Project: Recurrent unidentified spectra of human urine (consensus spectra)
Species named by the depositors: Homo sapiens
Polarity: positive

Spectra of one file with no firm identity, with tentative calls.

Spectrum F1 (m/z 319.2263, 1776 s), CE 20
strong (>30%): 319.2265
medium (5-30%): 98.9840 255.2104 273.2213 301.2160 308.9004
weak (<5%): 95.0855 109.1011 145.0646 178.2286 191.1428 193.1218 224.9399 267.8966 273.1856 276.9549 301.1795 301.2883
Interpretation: Ion C20H31O3+, likely [M+H]+ of C20H30O3; structure open. Estimated probability 0.89.
Chance of each structure for C20H30O3 [M+H]+: Isosteviol, CC12CCC3C(CCC4C(C)(C(=O)O)CCCC34C)(CC1=O)C2: 0.25; Steviol, C=C1CC23CCC4C(C)(C(=O)O)CCCC4(C)C2CCC1(O)C3: 0.13; 7alpha-Hydroxykaur-16-en-19-oic acid, C=C1CC23CC1CCC2C1(C)CCCC(C)(C(=O)O)C1CC3O: 0.04; CC(C)C1=CC2=C(O)CC3C(C)(C(=O)O)CCCC3(C)C2CC1: 0.03; none of these: 0.55
Assigned peaks: 95.0855: C7H11+; 109.1011: C8H13+; 145.0646: C10H9O+; 191.1428: C13H19O+; 193.1218: C12H17O2+; 255.2104: C19H27+ (CH2O2 + H2O lost); 273.1856: C18H25O2+ (C2H6O lost); 273.2213: C19H29O+ (CH2O2 lost); 301.2160: C20H29O2+ (H2O lost); 319.2265: C20H31O3+ precursor

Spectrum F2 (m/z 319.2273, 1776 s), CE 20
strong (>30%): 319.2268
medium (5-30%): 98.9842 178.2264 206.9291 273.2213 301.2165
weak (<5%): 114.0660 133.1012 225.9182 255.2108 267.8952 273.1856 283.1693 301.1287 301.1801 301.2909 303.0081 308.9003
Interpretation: Ion C20H31O3+, likely [M+H]+ of C20H30O3; structure open.

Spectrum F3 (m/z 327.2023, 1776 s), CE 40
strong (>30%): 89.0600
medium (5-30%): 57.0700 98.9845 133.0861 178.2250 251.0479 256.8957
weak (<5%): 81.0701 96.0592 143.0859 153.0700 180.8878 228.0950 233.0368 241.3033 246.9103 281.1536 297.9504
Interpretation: Likely heptaethylene glycol, OCCOCCOCCOCCOCCOCCOCCO (C14H30O8, [M+H]+). Estimated probability 0.87.
Chance of each structure for C14H30O8 [M+H]+: heptaethylene glycol, OCCOCCOCCOCCOCCOCCOCCO: 0.87; none of these: 0.13
Assigned peaks: 57.0700: C4H9+; 89.0600: C4H9O2+ (piece *CCOCCO); 133.0861: C6H13O3+ (piece *CCOCCOCCO); 153.0700: C12H9+

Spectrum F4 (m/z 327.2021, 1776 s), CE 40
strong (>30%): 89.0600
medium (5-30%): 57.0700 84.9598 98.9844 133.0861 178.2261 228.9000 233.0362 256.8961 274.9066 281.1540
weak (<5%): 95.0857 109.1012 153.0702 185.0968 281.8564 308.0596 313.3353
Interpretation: Tentatively heptaethylene glycol, OCCOCCOCCOCCOCCOCCOCCO (C14H30O8, [M+H]+). Estimated probability 0.62.
Chance of each structure for C14H30O8 [M+H]+: heptaethylene glycol, OCCOCCOCCOCCOCCOCCOCCO: 0.62; none of these: 0.38
Assigned peaks: 57.0700: C4H9+; 89.0600: C4H9O2+; 95.0857: C7H11+; 109.1012: C8H13+; 133.0861: C6H13O3+

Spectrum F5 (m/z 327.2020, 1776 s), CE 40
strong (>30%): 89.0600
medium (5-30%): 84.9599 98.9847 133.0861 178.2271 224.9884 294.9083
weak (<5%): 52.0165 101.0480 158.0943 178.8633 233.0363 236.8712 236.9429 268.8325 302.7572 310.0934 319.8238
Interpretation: [M+H]+ of C14H30O8: heptaethylene glycol, OCCOCCOCCOCCOCCOCCOCCO. This scan alone may not settle the call. Estimated probability 0.93.
Chance of each structure for C14H30O8 [M+H]+: heptaethylene glycol, OCCOCCOCCOCCOCCOCCOCCO: 0.93; none of these: 0.07
Assigned peaks: 89.0600: C4H9O2+ (piece *CCOCCO); 133.0861: C6H13O3+ (piece *CCOCCOCCO)

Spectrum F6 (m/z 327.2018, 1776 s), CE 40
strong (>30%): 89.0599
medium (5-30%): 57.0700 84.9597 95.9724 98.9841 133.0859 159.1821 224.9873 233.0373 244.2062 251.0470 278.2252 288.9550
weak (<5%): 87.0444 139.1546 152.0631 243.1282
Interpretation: [M+H]+ of C14H30O8: heptaethylene glycol, OCCOCCOCCOCCOCCOCCOCCO. This scan alone may not settle the call. Estimated probability 0.93.
Chance of each structure for C14H30O8 [M+H]+: heptaethylene glycol, OCCOCCOCCOCCOCCOCCOCCO: 0.93; none of these: 0.07
Assigned peaks: 57.0700: C4H9+; 89.0599: C4H9O2+ (piece *CCOCCO); 133.0859: C6H13O3+ (piece *CCOCCOCCO)

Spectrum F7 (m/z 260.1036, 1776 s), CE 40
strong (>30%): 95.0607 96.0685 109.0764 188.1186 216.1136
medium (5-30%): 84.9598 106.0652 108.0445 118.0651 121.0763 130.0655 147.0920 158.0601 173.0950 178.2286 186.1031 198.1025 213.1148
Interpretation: Ion C13H14N3O3+, likely [M+H]+ of C13H13N3O3; structure open. Estimated probability 0.86.
Assigned peaks: 95.0607: C5H7N2+; 106.0652: C7H8N+; 108.0445: C6H6NO+; 109.0764: C6H9N2+; 118.0651: C8H8N+; 121.0763: C7H9N2+; 130.0655: C9H8N+; 147.0920: C9H11N2+; 158.0601: C10H8NO+; 186.1031: C11H12N3+ (C2H2O3 lost); 188.1186: C11H14N3+ (C2O3 lost); 198.1025: C12H12N3+ (CH2O3 lost); 216.1136: C12H14N3O+ (CO2 lost)

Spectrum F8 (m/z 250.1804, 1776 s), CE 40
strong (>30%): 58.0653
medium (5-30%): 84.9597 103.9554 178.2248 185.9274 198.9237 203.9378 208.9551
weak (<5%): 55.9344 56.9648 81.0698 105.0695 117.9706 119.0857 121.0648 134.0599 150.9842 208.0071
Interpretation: Tentatively N,O-Desmethyltramadol, CN(C)CC1CCCCC1(O)c1cccc(O)c1 (C15H23NO2, [M+H]+). Estimated probability 0.56.
Chance of each structure for C15H23NO2 [M+H]+: N,O-Desmethyltramadol, CN(C)CC1CCCCC1(O)c1cccc(O)c1: 0.56; COc1cccc(C2(O)CCCC2CN(C)C)c1: 0.05; none of these: 0.39
Assigned peaks: 58.0653: C3H8N+; 134.0599: C8H8NO+

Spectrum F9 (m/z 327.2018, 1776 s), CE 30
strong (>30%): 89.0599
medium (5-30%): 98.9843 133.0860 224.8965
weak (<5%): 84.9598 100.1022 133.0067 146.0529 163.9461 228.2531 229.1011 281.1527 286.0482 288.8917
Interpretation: [M+H]+ of C14H30O8: heptaethylene glycol, OCCOCCOCCOCCOCCOCCOCCO. This scan alone may not settle the call. Estimated probability 0.93.
Chance of each structure for C14H30O8 [M+H]+: heptaethylene glycol, OCCOCCOCCOCCOCCOCCOCCO: 0.93; none of these: 0.07
Assigned peaks: 89.0599: C4H9O2+ (piece *CCOCCO); 133.0860: C6H13O3+ (piece *CCOCCOCCO)

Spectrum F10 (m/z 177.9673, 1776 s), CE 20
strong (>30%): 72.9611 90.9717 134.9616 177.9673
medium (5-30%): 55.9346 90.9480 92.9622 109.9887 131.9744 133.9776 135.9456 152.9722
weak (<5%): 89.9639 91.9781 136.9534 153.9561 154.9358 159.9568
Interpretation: Reads as inorganic or metal-containing ion. Estimated probability 0.80.

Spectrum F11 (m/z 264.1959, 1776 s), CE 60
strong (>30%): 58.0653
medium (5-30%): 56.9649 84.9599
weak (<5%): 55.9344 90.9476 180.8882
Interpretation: Tentatively Tramadol, COc1cccc(C2(O)CCCCC2CN(C)C)c1 or a related isomer (C16H25NO2, [M+H]+). Estimated probability 0.51.
Chance of each structure for C16H25NO2 [M+H]+: Tramadol, COc1cccc(C2(O)CCCCC2CN(C)C)c1: 0.30; Desvenlafaxine, CN(C)CC(c1ccc(O)cc1)C1(O)CCCCC1: 0.11; CC1CCC(CN(C)C)C(O)(c2cccc(O)c2)C1: 0.04; none of these: 0.55
Assigned peaks: 58.0653: C3H8N+

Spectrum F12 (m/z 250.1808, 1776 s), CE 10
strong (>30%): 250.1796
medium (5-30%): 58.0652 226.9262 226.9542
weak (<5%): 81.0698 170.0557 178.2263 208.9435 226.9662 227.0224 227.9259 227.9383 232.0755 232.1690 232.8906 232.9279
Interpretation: Tentatively N,O-Desmethyltramadol, CN(C)CC1CCCCC1(O)c1cccc(O)c1 (C15H23NO2, [M+H]+). This scan alone may not settle the call. Estimated probability 0.54.
Chance of each structure for C15H23NO2 [M+H]+: N,O-Desmethyltramadol, CN(C)CC1CCCCC1(O)c1cccc(O)c1: 0.54; COc1cccc(C2(O)CCCC2CN(C)C)c1: 0.05; none of these: 0.41
Assigned peaks: 58.0652: C3H8N+; 81.0698: C6H9+; 232.1690: C15H22NO+ (H2O lost); 250.1796: C15H24NO2+ precursor

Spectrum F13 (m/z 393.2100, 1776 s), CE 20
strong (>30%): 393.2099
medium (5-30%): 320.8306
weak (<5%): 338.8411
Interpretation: Ion formula C16H34NaO9+; adduct and structure open. This ion alone may not settle the call.

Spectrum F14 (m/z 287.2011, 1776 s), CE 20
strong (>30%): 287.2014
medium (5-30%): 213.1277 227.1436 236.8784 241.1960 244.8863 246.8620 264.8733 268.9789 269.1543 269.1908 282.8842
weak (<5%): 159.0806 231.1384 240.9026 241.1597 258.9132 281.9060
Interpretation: Ion formula C19H27O2+; adduct and structure open.

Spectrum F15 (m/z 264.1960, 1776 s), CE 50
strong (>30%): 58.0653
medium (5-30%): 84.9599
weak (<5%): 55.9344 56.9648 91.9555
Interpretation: Tentatively Tramadol, COc1cccc(C2(O)CCCCC2CN(C)C)c1 or a related isomer (C16H25NO2, [M+H]+). Estimated probability 0.61.
Chance of each structure for C16H25NO2 [M+H]+: Tramadol, COc1cccc(C2(O)CCCCC2CN(C)C)c1: 0.33; Desvenlafaxine, CN(C)CC(c1ccc(O)cc1)C1(O)CCCCC1: 0.12; CC1CCCC(CN(C)C)C1(O)c1cccc(O)c1: 0.04; none of these: 0.51
Assigned peaks: 58.0653: C3H8N+

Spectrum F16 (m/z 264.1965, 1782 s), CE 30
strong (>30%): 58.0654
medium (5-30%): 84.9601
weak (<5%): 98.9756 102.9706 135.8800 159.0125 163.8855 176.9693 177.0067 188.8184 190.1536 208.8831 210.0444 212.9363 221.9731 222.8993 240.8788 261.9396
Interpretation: Ion C16H26NO2+, likely [M+H]+ of C16H25NO2; structure open. This scan alone may not settle the call. Estimated probability 0.87.
Chance of each structure for C16H25NO2 [M+H]+: Tramadol, COc1cccc(C2(O)CCCCC2CN(C)C)c1: 0.39; Desvenlafaxine, CN(C)CC(c1ccc(O)cc1)C1(O)CCCCC1: 0.10; CC1CCCC(CN(C)C)C1(O)c1cccc(O)c1: 0.04; CC1CCC(CN(C)C)C(O)(c2cccc(O)c2)C1: 0.03; none of these: 0.44
Assigned peaks: 58.0654: C3H8N+

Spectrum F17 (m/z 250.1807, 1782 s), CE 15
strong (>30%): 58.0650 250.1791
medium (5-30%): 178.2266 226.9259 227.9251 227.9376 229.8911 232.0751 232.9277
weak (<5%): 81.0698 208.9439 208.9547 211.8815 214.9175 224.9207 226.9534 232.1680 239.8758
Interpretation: Tentatively N,O-Desmethyltramadol, CN(C)CC1CCCCC1(O)c1cccc(O)c1 (C15H23NO2, [M+H]+). This scan alone may not settle the call. Estimated probability 0.54.
Chance of each structure for C15H23NO2 [M+H]+: N,O-Desmethyltramadol, CN(C)CC1CCCCC1(O)c1cccc(O)c1: 0.54; COc1cccc(C2(O)CCCC2CN(C)C)c1: 0.05; none of these: 0.41
Assigned peaks: 58.0650: C3H8N+; 250.1791: C15H24NO2+ precursor

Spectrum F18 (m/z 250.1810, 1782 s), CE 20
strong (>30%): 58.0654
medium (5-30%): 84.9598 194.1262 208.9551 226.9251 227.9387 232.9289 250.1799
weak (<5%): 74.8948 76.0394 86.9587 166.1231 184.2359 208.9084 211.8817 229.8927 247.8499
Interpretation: Ion C15H24NO2+, likely [M+H]+ of C15H23NO2; structure open. This scan alone may not settle the call. Estimated probability 0.72.
Chance of each structure for C15H23NO2 [M+H]+: N,O-Desmethyltramadol, CN(C)CC1CCCCC1(O)c1cccc(O)c1: 0.34; none of these: 0.66
Assigned peaks: 58.0654: C3H8N+; 166.1231: C10H16NO+ (C5H8O lost); 250.1799: C15H24NO2+ precursor

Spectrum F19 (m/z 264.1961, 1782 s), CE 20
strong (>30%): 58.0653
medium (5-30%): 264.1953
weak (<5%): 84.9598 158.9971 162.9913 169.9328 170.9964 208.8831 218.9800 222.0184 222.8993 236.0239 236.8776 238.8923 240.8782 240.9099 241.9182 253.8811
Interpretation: Ion C16H26NO2+, likely [M+H]+ of C16H25NO2; structure open. This scan alone may not settle the call. Estimated probability 0.90.
Chance of each structure for C16H25NO2 [M+H]+: Tramadol, COc1cccc(C2(O)CCCCC2CN(C)C)c1: 0.27; Desvenlafaxine, CN(C)CC(c1ccc(O)cc1)C1(O)CCCCC1: 0.10; CC1CCC(CN(C)C)C(O)(c2cccc(O)c2)C1: 0.03; none of these: 0.60
Assigned peaks: 58.0653: C3H8N+; 264.1953: C16H26NO2+ precursor

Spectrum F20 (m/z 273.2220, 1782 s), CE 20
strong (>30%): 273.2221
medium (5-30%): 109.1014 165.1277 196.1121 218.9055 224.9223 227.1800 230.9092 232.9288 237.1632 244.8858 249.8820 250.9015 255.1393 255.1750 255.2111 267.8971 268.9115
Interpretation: Ion formula C19H29O+; adduct and structure open. Possibly formed in the source.

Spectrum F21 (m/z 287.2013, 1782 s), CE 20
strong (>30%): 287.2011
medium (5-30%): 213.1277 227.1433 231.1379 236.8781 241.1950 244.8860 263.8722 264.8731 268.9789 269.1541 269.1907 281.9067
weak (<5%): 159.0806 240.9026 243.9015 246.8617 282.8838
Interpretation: Ion formula C19H27O2+; adduct and structure open.

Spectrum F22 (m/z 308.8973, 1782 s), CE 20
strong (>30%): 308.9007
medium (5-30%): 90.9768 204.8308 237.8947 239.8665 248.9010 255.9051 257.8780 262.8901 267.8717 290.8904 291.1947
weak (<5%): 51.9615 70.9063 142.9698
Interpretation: Reads as inorganic or metal-containing ion. Estimated probability 0.65.

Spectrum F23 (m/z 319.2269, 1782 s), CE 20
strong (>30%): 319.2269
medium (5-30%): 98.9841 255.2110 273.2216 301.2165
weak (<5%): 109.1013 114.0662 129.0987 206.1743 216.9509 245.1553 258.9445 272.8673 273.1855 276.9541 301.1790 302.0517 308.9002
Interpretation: Ion C20H31O3+, likely [M+H]+ of C20H30O3; structure open.

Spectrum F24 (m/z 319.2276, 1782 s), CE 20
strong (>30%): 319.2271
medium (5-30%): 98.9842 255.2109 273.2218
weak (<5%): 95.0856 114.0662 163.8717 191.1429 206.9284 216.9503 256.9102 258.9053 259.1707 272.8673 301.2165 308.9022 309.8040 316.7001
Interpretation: Ion C20H31O3+, likely [M+H]+ of C20H30O3; structure open.

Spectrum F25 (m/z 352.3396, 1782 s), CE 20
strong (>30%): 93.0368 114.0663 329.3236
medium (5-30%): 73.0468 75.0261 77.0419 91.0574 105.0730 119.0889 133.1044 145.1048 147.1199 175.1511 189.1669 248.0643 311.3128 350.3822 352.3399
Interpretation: Fragments with one fitting formula: 114.0663 C4H8N3O+. No confident formula. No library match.
